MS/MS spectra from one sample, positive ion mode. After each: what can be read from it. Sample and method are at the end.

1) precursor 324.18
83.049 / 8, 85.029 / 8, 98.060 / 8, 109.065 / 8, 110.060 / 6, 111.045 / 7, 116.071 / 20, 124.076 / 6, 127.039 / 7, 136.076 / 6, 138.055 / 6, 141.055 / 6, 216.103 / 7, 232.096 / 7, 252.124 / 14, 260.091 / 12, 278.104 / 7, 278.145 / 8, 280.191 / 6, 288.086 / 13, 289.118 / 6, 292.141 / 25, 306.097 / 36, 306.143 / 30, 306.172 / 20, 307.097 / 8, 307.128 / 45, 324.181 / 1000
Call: Fragments with one fitting formula: 141.055 C7H9O3+, 138.055 C7H8NO2+, 136.076 C8H10NO+, 127.039 C6H7O3+, 124.076 C7H10NO+, 116.071 C5H10NO2+, 111.045 C6H7O2+, 109.065 C7H9O+, 85.029 C4H5O2+, 83.049 C5H7O+. Retention 112 s.

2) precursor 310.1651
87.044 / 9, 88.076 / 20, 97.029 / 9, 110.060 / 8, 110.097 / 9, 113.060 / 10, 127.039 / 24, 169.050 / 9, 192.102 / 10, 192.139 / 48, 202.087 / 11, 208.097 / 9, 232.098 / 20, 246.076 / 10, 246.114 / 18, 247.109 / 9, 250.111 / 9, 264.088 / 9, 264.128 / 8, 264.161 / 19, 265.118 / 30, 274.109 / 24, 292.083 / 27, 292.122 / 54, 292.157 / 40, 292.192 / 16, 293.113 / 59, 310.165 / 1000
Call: Fragments with one fitting formula: 127.039 C6H7O3+, 110.097 C7H12N+, 110.060 C6H8NO+, 97.029 C5H5O2+, 88.076 C4H10NO+, 87.044 C4H7O2+. Retention 115 s.

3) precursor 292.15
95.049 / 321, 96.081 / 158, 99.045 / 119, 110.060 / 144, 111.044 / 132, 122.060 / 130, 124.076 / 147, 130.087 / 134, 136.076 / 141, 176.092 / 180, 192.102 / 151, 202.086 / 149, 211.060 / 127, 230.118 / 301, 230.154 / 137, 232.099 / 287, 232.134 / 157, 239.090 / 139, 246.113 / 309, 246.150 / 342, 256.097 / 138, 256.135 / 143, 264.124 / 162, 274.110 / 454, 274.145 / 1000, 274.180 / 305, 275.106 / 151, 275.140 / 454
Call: Fragments with one fitting formula: 136.076 C8H10NO+, 130.087 C6H12NO2+, 124.076 C7H10NO+, 111.044 C6H7O2+, 110.060 C6H8NO+, 99.045 C5H7O2+, 96.081 C6H10N+, 95.049 C6H7O+. Retention 115 s.

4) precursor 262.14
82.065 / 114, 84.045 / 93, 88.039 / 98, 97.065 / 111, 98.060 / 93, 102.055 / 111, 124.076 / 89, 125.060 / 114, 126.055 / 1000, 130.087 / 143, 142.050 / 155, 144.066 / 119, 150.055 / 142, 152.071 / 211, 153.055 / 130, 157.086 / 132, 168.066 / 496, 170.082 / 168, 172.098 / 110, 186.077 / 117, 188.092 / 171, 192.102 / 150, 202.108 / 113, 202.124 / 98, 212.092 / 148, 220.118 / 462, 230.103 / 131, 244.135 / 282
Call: Fragments with one fitting formula: 172.098 C8H14NO3+, 170.082 C8H12NO3+, 168.066 C8H10NO3+, 157.086 C8H13O3+, 153.055 C8H9O3+, 152.071 C8H10NO2+, 144.066 C6H10NO3+, 142.050 C6H8NO3+, 130.087 C6H12NO2+, 126.055 C6H8NO2+, 125.060 C7H9O2+, 124.076 C7H10NO+, 102.055 C4H8NO2+, 98.060 C5H8NO+, 97.065 C6H9O+, 88.039 C3H6NO2+, 84.045 C4H6NO+, 82.065 C5H8N+. Retention 115 s.

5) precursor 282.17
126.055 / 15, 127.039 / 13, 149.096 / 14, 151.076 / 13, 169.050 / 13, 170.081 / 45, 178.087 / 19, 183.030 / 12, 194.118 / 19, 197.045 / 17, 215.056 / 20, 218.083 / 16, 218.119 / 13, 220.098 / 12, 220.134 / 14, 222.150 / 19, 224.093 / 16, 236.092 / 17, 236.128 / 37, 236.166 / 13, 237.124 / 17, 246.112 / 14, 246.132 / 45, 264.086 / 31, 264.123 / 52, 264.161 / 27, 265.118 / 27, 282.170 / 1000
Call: Fragments with one fitting formula: 170.081 C8H12NO3+, 149.096 C10H13O+, 127.039 C6H7O3+, 126.055 C6H8NO2+. Retention 116 s.

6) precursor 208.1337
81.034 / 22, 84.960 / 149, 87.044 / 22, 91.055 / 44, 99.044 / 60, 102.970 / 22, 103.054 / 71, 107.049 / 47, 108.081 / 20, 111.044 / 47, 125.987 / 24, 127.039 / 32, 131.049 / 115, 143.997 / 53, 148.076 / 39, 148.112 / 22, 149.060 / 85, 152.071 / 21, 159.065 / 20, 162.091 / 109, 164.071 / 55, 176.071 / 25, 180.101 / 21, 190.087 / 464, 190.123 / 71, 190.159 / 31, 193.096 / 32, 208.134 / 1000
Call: Fragments with one fitting formula: 111.044 C6H7O2+, 107.049 C7H7O+, 103.054 C8H7+, 99.044 C5H7O2+, 91.055 C7H7+. Retention 117 s.

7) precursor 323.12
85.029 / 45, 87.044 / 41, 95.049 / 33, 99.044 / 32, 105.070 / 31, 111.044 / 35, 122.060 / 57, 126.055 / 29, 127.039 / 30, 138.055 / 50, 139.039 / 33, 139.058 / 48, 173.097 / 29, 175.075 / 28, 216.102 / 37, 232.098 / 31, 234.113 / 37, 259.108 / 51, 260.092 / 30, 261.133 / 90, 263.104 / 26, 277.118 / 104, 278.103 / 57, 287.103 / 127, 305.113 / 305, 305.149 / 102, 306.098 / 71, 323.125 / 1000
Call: Fragments with one fitting formula: 139.039 C7H7O3+, 138.055 C7H8NO2+, 127.039 C6H7O3+, 126.055 C6H8NO2+, 111.044 C6H7O2+, 105.070 C8H9+, 99.044 C5H7O2+, 95.049 C6H7O+, 87.044 C4H7O2+, 85.029 C4H5O2+. Retention 117 s.

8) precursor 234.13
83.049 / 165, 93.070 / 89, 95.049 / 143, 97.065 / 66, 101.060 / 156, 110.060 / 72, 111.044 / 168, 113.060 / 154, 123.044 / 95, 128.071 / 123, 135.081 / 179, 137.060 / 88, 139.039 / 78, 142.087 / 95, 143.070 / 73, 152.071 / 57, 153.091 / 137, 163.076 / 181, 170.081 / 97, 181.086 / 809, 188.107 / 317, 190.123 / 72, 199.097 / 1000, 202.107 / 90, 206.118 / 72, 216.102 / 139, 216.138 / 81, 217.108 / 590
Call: Fragments with one fitting formula: 93.070 C7H9+. Retention 118 s.

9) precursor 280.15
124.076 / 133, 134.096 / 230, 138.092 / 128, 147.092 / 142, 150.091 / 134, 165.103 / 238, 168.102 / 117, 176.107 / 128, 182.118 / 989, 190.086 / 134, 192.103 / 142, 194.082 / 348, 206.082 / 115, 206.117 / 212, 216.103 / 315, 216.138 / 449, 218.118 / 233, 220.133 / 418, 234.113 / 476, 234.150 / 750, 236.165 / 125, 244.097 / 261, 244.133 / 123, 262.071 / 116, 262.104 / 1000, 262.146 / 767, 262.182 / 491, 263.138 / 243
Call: Fragments with one fitting formula: 165.103 C9H13N2O+, 138.092 C8H12NO+, 124.076 C7H10NO+. Retention 119 s.

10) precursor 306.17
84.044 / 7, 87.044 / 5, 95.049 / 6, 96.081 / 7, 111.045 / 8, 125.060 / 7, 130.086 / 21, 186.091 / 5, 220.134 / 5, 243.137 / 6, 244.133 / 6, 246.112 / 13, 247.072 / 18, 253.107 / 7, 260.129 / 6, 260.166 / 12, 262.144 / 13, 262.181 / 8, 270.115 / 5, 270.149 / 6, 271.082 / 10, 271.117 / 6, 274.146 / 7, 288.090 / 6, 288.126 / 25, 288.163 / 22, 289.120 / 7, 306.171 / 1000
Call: Fragments with one fitting formula: 130.086 C6H12NO2+, 125.060 C7H9O2+, 111.045 C6H7O2+, 96.081 C6H10N+, 95.049 C6H7O+, 87.044 C4H7O2+, 84.044 C4H6NO+. Retention 119 s.

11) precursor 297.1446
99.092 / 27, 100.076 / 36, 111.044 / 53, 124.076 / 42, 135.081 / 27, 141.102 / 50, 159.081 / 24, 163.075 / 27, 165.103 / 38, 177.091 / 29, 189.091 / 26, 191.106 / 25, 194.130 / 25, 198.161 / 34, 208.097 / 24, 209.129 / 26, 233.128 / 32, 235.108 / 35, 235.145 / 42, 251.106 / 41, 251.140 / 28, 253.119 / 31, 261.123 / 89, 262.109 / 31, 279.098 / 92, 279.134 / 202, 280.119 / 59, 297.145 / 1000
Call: Fragments with one fitting formula: 165.103 C9H13N2O+, 141.102 C7H13N2O+, 135.081 C9H11O+, 124.076 C7H10NO+, 111.044 C6H7O2+, 100.076 C5H10NO+, 99.092 C5H11N2+. Retention 121 s.

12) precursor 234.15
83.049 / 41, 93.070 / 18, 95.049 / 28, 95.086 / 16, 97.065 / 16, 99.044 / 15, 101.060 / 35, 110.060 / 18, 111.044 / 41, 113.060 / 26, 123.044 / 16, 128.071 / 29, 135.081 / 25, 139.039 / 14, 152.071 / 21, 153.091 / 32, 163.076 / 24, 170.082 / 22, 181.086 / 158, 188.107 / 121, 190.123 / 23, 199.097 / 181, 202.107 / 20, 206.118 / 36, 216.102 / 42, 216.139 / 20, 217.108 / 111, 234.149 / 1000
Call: Fragments with one fitting formula: 152.071 C8H10NO2+, 135.081 C9H11O+, 128.071 C6H10NO2+, 123.044 C7H7O2+, 113.060 C6H9O2+, 111.044 C6H7O2+, 110.060 C6H8NO+, 101.060 C5H9O2+, 97.065 C6H9O+, 95.086 C7H11+, 95.049 C6H7O+, 93.070 C7H9+, 83.049 C5H7O+. Retention 122 s.

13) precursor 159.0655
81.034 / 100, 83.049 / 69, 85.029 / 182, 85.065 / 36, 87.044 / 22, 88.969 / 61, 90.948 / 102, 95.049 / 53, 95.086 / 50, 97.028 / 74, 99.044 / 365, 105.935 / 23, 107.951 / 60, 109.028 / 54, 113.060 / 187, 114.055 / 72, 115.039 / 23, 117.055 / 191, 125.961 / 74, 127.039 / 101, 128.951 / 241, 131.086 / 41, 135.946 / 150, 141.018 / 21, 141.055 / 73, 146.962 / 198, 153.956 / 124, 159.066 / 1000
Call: Fragments with one fitting formula: 141.055 C7H9O3+, 127.039 C6H7O3+, 117.055 C5H9O3+, 115.039 C5H7O3+, 114.055 C5H8NO2+, 113.060 C6H9O2+, 99.044 C5H7O2+, 97.028 C5H5O2+, 95.049 C6H7O+, 87.044 C4H7O2+, 85.065 C5H9O+, 85.029 C4H5O2+, 83.049 C5H7O+, 81.034 C5H5O+. Retention 122 s.

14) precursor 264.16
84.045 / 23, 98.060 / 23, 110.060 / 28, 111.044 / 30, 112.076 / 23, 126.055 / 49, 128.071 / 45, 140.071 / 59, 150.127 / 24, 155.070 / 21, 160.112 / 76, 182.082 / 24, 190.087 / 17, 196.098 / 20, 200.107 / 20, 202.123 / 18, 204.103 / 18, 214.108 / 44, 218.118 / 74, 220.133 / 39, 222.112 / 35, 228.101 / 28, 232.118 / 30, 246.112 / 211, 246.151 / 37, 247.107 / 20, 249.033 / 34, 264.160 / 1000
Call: Fragments with one fitting formula: 160.112 C11H14N+, 155.070 C8H11O3+, 150.127 C10H16N+, 140.071 C7H10NO2+, 128.071 C6H10NO2+, 126.055 C6H8NO2+, 112.076 C6H10NO+, 111.044 C6H7O2+, 110.060 C6H8NO+, 98.060 C5H8NO+, 84.045 C4H6NO+. Retention 123 s.

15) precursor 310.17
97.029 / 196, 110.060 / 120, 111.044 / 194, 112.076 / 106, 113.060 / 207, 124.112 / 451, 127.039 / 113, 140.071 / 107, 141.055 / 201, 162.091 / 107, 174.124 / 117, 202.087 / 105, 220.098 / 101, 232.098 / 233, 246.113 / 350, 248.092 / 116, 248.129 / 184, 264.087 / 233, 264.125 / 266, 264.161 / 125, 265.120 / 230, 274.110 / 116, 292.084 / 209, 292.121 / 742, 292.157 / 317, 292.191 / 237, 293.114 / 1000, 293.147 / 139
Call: Reads as metal adduct ion. Retention 125 s.

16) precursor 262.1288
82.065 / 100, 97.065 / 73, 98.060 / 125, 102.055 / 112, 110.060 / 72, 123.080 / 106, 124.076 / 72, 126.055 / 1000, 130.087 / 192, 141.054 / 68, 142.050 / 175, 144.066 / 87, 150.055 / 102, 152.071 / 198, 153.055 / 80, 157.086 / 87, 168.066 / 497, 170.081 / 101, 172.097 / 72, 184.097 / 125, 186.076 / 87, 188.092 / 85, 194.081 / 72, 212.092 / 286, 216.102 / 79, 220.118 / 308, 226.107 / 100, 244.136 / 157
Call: Fragments with one fitting formula: 172.097 C8H14NO3+, 170.081 C8H12NO3+, 157.086 C8H13O3+, 144.066 C6H10NO3+, 142.050 C6H8NO3+, 130.087 C6H12NO2+, 126.055 C6H8NO2+, 124.076 C7H10NO+, 110.060 C6H8NO+, 102.055 C4H8NO2+, 98.060 C5H8NO+, 97.065 C6H9O+, 82.065 C5H8N+. Retention 125 s.

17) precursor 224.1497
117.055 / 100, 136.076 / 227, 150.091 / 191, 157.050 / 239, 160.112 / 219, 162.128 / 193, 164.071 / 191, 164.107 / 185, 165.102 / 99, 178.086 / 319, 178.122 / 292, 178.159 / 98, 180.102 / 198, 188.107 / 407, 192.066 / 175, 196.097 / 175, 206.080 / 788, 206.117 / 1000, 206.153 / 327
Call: Fragments with one fitting formula: 165.102 C9H13N2O+. Retention 126 s.

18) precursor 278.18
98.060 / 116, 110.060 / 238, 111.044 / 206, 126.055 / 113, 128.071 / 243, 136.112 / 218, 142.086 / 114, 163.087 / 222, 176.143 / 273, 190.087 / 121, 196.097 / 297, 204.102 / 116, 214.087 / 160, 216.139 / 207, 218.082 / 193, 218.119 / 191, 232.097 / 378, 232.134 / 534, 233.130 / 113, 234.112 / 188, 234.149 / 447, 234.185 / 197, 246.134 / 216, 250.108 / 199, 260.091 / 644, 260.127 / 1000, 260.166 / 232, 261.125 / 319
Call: Not annotated. Retention 126 s.

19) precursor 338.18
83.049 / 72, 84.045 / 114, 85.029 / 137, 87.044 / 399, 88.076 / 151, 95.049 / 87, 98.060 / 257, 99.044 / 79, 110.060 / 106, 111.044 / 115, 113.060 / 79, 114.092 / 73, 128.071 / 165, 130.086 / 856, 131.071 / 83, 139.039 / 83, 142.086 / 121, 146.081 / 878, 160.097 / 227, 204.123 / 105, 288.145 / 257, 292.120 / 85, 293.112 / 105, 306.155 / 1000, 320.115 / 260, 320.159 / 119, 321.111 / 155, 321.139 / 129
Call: Fragments with one fitting formula: 160.097 C7H14NO3+, 146.081 C6H12NO3+, 139.039 C7H7O3+, 131.071 C6H11O3+, 130.086 C6H12NO2+, 128.071 C6H10NO2+, 114.092 C6H12NO+, 111.044 C6H7O2+, 110.060 C6H8NO+, 99.044 C5H7O2+, 98.060 C5H8NO+, 95.049 C6H7O+, 88.076 C4H10NO+, 87.044 C4H7O2+, 85.029 C4H5O2+, 84.045 C4H6NO+, 83.049 C5H7O+. Retention 128 s.

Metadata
Source given for the study: environmental samples
Acquired on: Q Exactive
Preparation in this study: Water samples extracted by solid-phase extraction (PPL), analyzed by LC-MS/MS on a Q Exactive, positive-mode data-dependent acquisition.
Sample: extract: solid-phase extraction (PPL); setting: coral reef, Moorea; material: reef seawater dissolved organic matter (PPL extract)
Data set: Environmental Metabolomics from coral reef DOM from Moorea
